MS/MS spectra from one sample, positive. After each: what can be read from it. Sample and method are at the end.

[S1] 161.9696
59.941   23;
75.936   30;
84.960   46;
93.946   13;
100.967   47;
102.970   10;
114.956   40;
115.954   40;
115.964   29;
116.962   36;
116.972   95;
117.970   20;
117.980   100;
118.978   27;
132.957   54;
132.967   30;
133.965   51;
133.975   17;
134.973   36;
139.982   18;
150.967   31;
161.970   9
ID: Reads as inorganic or metal-containing ion. Elutes at 13 s.

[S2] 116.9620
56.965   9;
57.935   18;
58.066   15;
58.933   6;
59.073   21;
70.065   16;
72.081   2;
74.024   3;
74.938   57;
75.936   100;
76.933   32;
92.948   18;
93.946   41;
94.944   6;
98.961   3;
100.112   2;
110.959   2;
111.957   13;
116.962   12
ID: Reads as inorganic or metal-containing ion. Elutes at 14 s.

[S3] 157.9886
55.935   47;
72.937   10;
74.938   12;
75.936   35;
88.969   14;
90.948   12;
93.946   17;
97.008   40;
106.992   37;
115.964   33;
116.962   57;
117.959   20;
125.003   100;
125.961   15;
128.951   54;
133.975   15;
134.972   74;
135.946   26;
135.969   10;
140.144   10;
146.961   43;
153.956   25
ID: Reads as inorganic or metal-containing ion. Elutes at 14 s.

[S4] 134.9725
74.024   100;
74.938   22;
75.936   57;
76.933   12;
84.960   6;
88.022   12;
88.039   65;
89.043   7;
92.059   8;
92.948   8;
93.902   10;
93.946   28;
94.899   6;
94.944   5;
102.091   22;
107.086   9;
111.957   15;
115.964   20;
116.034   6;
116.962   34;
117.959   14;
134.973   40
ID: Precursor loses H2O to 116.962. Elutes at 15 s.

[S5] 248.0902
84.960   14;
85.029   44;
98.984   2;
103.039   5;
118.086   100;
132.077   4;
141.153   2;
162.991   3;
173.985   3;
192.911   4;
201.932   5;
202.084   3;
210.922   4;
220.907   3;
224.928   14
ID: No annotation. Elutes at 15 s.

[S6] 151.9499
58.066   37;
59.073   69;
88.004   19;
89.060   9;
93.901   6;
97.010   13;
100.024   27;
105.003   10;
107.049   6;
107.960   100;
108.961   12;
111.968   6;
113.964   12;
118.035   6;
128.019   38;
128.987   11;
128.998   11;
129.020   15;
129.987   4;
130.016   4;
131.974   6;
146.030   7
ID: Precursor loses CO2 to 107.960. Elutes at 15 s.

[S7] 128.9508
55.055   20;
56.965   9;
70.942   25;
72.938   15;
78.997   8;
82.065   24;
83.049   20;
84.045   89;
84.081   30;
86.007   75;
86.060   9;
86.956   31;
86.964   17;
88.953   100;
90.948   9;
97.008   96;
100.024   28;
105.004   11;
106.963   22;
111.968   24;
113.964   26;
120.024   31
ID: Probably not a sample metabolite as such: iron adduct ion, FeC2H3NO2+. This scan alone may not settle the call. Elutes at 21 s.

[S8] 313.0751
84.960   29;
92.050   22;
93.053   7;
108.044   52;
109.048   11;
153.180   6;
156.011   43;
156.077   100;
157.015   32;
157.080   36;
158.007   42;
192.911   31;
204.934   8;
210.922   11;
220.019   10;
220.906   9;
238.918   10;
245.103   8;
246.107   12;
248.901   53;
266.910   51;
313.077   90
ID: Unassigned. Elutes at 233 s.

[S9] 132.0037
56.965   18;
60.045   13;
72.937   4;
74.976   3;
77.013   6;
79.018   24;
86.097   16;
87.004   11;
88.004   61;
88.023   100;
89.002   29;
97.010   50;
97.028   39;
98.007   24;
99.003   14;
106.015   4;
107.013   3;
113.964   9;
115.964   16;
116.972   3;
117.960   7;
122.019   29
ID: Unknown. Elutes at 268 s.

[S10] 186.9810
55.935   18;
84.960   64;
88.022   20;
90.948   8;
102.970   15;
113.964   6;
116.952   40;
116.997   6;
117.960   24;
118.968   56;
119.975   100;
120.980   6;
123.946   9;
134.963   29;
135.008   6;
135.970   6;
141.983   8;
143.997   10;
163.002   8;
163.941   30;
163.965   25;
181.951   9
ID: Reads as inorganic or metal-containing ion. Elutes at 353 s.

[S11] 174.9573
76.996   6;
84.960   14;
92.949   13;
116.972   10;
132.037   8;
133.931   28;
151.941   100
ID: Reads as inorganic or metal-containing ion. Elutes at 454 s.

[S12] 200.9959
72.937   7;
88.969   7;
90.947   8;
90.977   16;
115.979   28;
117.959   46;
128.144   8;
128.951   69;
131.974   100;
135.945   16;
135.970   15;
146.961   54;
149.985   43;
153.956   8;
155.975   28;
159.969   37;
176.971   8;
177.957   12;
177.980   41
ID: Reads as inorganic or metal-containing ion. Elutes at 460 s.

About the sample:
Sample metadata: blank injection
